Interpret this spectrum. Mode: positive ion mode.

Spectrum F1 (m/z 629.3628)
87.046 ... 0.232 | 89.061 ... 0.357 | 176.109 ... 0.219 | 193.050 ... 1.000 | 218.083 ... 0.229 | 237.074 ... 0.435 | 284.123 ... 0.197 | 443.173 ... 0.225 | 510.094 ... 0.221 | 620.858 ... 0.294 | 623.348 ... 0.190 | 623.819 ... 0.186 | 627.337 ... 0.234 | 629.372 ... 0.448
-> Low-mass fragments fit 89.061 C4H9O2+. Formula: undetermined. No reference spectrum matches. It comes off at 244 s.

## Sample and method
Organism: Homo sapiens
MS platform: maXis
Preparation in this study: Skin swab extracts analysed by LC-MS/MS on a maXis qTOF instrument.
Material: skin swab extract
Project: skin swabs
Tags: skin swabs, lesions
